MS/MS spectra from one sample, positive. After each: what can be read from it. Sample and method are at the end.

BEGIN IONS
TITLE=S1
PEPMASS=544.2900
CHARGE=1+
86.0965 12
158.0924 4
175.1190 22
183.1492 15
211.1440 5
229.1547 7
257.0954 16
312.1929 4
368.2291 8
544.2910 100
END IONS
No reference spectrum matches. Formula: undetermined. Fragments with one fitting formula: 158.0924 C6H12N3O2+, 86.0965 C5H12N+. Often a marker: 86.0965 (leucine or isoleucine immonium); isomers are possible. Elutes at 220 s.

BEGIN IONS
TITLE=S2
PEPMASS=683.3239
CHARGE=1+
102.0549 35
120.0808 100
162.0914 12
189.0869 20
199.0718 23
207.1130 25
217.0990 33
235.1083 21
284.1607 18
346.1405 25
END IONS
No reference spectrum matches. Formula: undetermined. Fragments with one fitting formula: 120.0808 C8H10N+, 102.0549 C4H8NO2+. Often a marker: 120.0808 (phenylalanine immonium); isomers are possible. Elutes at 221 s.

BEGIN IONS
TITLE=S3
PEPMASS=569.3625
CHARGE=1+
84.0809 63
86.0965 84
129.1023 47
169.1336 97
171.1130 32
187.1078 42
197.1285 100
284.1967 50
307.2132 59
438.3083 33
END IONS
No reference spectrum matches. Formula: undetermined. Fragments with one fitting formula: 171.1130 C8H15N2O2+, 169.1336 C9H17N2O+, 129.1023 C6H13N2O+, 86.0965 C5H12N+, 84.0809 C5H10N+. Often a marker: 86.0965 (leucine or isoleucine immonium), 84.0809 (lysine or pipecolate immonium); isomers are possible. Elutes at 221 s.

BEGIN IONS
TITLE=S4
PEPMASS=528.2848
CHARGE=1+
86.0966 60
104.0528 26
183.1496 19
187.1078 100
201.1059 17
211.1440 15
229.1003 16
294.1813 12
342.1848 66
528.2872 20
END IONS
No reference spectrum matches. Formula: undetermined. Fragments with one fitting formula: 86.0966 C5H12N+. Often a marker: 86.0966 (leucine or isoleucine immonium); isomers are possible. Elutes at 225 s.

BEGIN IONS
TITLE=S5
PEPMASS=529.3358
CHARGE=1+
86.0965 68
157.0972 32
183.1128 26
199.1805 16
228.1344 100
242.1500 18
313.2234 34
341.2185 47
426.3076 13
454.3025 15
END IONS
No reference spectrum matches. Formula: undetermined. Precursor loses C2H5NO2 to 454.3025. Fragments with one fitting formula: 157.0972 C7H13N2O2+, 86.0965 C5H12N+. Often a marker: 86.0965 (leucine or isoleucine immonium); isomers are possible. Elutes at 227 s.

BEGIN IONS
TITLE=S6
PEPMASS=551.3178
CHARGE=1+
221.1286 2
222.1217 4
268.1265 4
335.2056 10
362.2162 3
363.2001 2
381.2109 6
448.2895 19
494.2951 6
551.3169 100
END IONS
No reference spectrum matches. Formula: undetermined. Elutes at 228 s.

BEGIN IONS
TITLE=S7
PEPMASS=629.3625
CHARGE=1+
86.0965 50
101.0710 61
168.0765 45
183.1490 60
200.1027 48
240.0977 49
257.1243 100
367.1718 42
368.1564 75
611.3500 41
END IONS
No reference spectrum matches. Formula: undetermined. Fragments with one fitting formula: 168.0765 C7H10N3O2+, 101.0710 C4H9N2O+, 86.0965 C5H12N+. Often a marker: 86.0965 (leucine or isoleucine immonium); isomers are possible. Elutes at 229 s.

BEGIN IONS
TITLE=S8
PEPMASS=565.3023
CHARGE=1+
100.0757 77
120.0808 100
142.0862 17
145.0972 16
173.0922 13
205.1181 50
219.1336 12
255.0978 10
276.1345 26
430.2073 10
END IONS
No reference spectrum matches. Candidate ion formulas, none certain: C31H41N4O6+ (score 0.44, explains 86%). Fragments with one fitting formula: 173.0922 C7H13N2O3+, 145.0972 C6H13N2O2+, 142.0862 C7H12NO2+, 120.0808 C8H10N+, 100.0757 C5H10NO+. Often a marker: 120.0808 (phenylalanine immonium); isomers are possible. Elutes at 229 s.

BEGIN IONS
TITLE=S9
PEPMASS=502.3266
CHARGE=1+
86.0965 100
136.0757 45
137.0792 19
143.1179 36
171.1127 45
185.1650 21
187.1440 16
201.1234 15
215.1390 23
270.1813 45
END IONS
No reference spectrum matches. Formula: undetermined. Fragments with one fitting formula: 171.1127 C8H15N2O2+, 143.1179 C7H15N2O+, 136.0757 C8H10NO+, 86.0965 C5H12N+. Often a marker: 136.0757 (tyrosine immonium), 86.0965 (leucine or isoleucine immonium); isomers are possible. Elutes at 230 s.

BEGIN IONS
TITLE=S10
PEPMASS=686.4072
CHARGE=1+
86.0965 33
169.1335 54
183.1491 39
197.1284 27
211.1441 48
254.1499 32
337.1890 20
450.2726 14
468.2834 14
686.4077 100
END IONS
Best ion formula, uncertain: C31H56N7O10+. Elutes at 232 s.

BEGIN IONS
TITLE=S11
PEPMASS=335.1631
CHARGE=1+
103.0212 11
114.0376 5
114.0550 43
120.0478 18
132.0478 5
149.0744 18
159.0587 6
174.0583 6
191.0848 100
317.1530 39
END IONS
Best ion formula, uncertain: C14H27N2O5S+. Another ion of the same compound would help confirm this. Elutes at 234 s.

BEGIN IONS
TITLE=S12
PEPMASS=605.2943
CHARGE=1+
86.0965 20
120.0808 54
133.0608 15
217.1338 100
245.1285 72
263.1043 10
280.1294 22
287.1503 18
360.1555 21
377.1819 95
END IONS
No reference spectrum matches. Formula: undetermined. Fragments with one fitting formula: 120.0808 C8H10N+, 86.0965 C5H12N+. Often a marker: 120.0808 (phenylalanine immonium), 86.0965 (leucine or isoleucine immonium); isomers are possible. Elutes at 234 s.

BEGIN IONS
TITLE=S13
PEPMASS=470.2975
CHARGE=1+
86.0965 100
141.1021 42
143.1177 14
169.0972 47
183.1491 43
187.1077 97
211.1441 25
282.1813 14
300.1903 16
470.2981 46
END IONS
Best ion formula, uncertain: C22H40N5O6+. Elutes at 234 s.

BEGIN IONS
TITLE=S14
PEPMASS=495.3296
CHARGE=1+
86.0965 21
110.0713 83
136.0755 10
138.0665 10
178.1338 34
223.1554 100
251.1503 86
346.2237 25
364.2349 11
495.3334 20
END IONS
Ion C24H43N6O5+, likely [M+H]+ of C24H42N6O5; structure open. Elutes at 234 s.

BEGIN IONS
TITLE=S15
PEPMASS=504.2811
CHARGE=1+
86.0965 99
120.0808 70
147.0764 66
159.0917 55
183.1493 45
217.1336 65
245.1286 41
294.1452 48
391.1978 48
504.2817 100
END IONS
Assigned ions: 147.0764 C5H11N2O3+, 120.0808 C8H10N+, 86.0965 C5H12N+. Ion C25H38N5O6+, likely [M+H]+ of C25H37N5O6; structure open. Elutes at 235 s.

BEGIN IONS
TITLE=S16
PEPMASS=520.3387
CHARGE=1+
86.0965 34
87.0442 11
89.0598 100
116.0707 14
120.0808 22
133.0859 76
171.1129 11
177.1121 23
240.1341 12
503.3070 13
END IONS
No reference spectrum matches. Candidate ion formulas, none certain: C28H46N3O6+ (score 0.37, explains 89%). Fragments with one fitting formula: 133.0859 C6H13O3+, 120.0808 C8H10N+, 116.0707 C5H10NO2+, 89.0598 C4H9O2+, 86.0965 C5H12N+. Often a marker: 133.0859 (polyethylene glycol unit), 120.0808 (phenylalanine immonium), 89.0598 (polyethylene glycol unit); isomers are possible. Elutes at 236 s.

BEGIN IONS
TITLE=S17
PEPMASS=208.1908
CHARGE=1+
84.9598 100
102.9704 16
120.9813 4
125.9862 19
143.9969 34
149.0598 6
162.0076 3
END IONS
Best ion formula, uncertain: C10H26NO3+. The call may need more than this one scan. Much of the strong signal is not assigned to this ion. Elutes at 238 s.

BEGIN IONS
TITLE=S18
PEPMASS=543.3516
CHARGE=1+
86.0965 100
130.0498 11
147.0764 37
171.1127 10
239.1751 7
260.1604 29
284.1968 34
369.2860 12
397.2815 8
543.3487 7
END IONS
Ion C25H47N6O7+, likely [M+H]+ of C25H46N6O7; structure open. Elutes at 238 s.

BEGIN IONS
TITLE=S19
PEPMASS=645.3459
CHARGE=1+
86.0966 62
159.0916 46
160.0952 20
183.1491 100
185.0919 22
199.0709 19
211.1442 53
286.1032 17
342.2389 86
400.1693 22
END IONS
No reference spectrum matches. Candidate ion formulas, none certain: C28H49N6O11+ (score 0.22, explains 93%). Fragments with one fitting formula: 159.0916 C10H11N2+, 86.0966 C5H12N+. Often a marker: 159.0916 (tryptophan immonium), 86.0966 (leucine or isoleucine immonium); isomers are possible. Elutes at 240 s.

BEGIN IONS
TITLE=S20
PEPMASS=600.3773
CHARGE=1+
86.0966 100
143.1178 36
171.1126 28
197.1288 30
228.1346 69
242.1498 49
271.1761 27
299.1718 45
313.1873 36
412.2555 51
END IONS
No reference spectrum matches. Formula: undetermined. Fragments with one fitting formula: 171.1126 C8H15N2O2+, 143.1178 C7H15N2O+, 86.0966 C5H12N+. Often a marker: 86.0966 (leucine or isoleucine immonium); isomers are possible. Elutes at 241 s.

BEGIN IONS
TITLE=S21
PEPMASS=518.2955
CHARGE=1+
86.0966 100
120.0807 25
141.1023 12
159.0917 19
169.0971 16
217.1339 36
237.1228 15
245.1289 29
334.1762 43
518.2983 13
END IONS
Best ion formula, uncertain: C26H40N5O6+. Another ion of the same compound would help confirm this. Elutes at 241 s.

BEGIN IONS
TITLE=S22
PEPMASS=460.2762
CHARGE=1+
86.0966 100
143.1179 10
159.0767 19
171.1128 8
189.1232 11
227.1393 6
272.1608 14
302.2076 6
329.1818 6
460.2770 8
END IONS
Assigned ions: 272.1608 C12H22N3O4+, 189.1232 C8H17N2O3+, 171.1128 C8H15N2O2+, 159.0767 C6H11N2O3+, 143.1179 C7H15N2O+, 86.0966 C5H12N+. Best ion formula, uncertain: C20H38N5O7+. Elutes at 242 s.

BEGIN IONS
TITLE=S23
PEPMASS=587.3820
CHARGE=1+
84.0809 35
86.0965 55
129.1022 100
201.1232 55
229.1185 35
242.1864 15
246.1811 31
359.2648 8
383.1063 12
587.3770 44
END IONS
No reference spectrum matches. Formula: undetermined. Fragments with one fitting formula: 129.1022 C6H13N2O+, 86.0965 C5H12N+, 84.0809 C5H10N+. Often a marker: 86.0965 (leucine or isoleucine immonium), 84.0809 (lysine or pipecolate immonium); isomers are possible. Elutes at 243 s.

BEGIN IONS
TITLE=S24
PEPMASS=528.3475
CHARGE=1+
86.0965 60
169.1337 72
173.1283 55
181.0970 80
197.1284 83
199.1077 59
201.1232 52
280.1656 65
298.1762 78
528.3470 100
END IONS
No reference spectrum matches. Formula: undetermined. Fragments with one fitting formula: 173.1283 C8H17N2O2+, 169.1337 C9H17N2O+, 86.0965 C5H12N+. Often a marker: 86.0965 (leucine or isoleucine immonium); isomers are possible. Elutes at 244 s.

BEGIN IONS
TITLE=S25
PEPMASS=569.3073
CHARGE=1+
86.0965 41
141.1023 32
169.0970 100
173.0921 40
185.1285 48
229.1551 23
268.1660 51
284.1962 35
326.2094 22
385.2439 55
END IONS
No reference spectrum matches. Formula: undetermined. Fragments with one fitting formula: 173.0921 C7H13N2O3+, 169.0970 C8H13N2O2+, 141.1023 C7H13N2O+, 86.0965 C5H12N+. Often a marker: 86.0965 (leucine or isoleucine immonium); isomers are possible. Elutes at 244 s.

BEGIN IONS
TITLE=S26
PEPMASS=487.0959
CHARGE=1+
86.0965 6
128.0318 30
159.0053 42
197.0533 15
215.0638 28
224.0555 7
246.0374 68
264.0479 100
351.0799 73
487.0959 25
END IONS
Fragment formulas: 351.0799 C13H16N2NaO8+, 264.0479 C10H11NNaO6+, 246.0374 C10H9NNaO5+, 159.0053 C7H4NaO3+. Likely 2,3-dihydroxy-N-benzoylserine dimer, O=C(NC(COC(=O)C(CO)NC(=O)c1cccc(O)c1O)C(=O)O)c1cccc(O)c1O (C20H20N2O11, [M+Na]+). Elutes at 245 s.
Possible structures for C20H20N2O11 [M+Na]+ (probability): 2,3-dihydroxy-N-benzoylserine dimer, O=C(NC(COC(=O)C(CO)NC(=O)c1cccc(O)c1O)C(=O)O)c1cccc(O)c1O (74%); other (26%)

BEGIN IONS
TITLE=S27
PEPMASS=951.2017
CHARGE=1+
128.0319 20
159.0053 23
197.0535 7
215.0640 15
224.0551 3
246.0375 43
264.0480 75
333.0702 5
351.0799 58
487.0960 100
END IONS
[2M+Na]+ of C20H20N2O11; best candidate, uncertain: 2,3-dihydroxy-N-benzoylserine dimer, O=C(NC(COC(=O)C(CO)NC(=O)c1cccc(O)c1O)C(=O)O)c1cccc(O)c1O. Another ion of the same compound would help confirm this. Elutes at 245 s.

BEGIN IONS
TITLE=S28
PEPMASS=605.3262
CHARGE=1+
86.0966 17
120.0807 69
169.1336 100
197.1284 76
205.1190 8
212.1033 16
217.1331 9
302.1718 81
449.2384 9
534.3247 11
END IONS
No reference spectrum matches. Candidate ion formulas, none certain: C27H46N6NaO8+ (score 0.08, explains 100%). Fragments with one fitting formula: 169.1336 C9H17N2O+, 120.0807 C8H10N+, 86.0966 C5H12N+. Often a marker: 120.0807 (phenylalanine immonium), 86.0966 (leucine or isoleucine immonium); isomers are possible. Elutes at 246 s.

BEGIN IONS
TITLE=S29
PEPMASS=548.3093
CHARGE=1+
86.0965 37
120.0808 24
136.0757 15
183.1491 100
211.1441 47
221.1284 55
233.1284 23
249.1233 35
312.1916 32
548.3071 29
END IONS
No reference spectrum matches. Formula: undetermined. Fragments with one fitting formula: 136.0757 C8H10NO+, 120.0808 C8H10N+, 86.0965 C5H12N+. Often a marker: 120.0808 (phenylalanine immonium), 86.0965 (leucine or isoleucine immonium); isomers are possible. Elutes at 247 s.

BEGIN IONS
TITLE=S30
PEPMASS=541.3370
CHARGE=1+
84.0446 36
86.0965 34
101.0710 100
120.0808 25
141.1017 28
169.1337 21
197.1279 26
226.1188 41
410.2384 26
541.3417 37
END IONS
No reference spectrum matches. Formula: undetermined. Fragments with one fitting formula: 169.1337 C9H17N2O+, 120.0808 C8H10N+, 101.0710 C4H9N2O+, 86.0965 C5H12N+, 84.0446 C4H6NO+. Often a marker: 120.0808 (phenylalanine immonium), 86.0965 (leucine or isoleucine immonium), 84.0446 (glutamate or glutamine fragment); isomers are possible. Elutes at 249 s.

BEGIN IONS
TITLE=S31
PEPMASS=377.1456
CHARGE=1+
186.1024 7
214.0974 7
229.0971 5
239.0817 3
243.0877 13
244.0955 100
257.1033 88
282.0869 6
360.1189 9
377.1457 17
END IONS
Likely Riboflavin, Cc1cc2nc3c(=O)[nH]c(=O)nc-3n(CC(O)C(O)C(O)CO)c2cc1C (C17H20N4O6, [M+H]+). Elutes at 249 s.
Possible structures for C17H20N4O6 [M+H]+ (probability): Riboflavin, Cc1cc2nc3c(=O)[nH]c(=O)nc-3n(CC(O)C(O)C(O)CO)c2cc1C (80%); other (20%)

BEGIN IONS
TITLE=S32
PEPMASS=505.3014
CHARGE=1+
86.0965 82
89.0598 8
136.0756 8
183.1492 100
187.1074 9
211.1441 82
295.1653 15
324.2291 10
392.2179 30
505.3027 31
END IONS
Peaks explained: 211.1441 C11H19N2O2+, 183.1492 C10H19N2O+, 86.0965 C5H12N+. [M+H]+ of C26H40N4O6; a weak lead is Neuromedin N (1-4), CCC(C)C(N)C(=O)N1CCCC1C(=O)NC(Cc1ccc(O)cc1)C(=O)NC(C(=O)O)C(C)CC or something close to it. Elutes at 250 s.

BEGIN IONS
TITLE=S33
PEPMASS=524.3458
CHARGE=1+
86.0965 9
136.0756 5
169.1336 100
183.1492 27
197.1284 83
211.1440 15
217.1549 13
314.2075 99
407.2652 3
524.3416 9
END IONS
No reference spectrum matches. Formula: undetermined. Fragments with one fitting formula: 169.1336 C9H17N2O+, 86.0965 C5H12N+. Elutes at 251 s.

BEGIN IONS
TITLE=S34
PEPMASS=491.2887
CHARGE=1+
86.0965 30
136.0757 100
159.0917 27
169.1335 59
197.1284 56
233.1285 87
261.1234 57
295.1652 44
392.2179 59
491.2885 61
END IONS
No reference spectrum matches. Formula: undetermined. Fragments with one fitting formula: 169.1335 C9H17N2O+, 159.0917 C10H11N2+, 136.0757 C8H10NO+, 86.0965 C5H12N+. Often a marker: 159.0917 (tryptophan immonium), 136.0757 (tyrosine immonium), 86.0965 (leucine or isoleucine immonium); isomers are possible. Elutes at 253 s.

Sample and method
Sample origin: Escherichia coli
Instrument: Q Exactive
Preparation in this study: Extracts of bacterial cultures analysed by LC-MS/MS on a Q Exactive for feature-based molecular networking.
Strain: Nissle
Project: LC-MS viewer Example Data E. coli Nissel
Tags: LC-MS viewer, Feature-based Molecular Networking, Metabolomics, Test Data, KO Mutant, E. coli Nissel
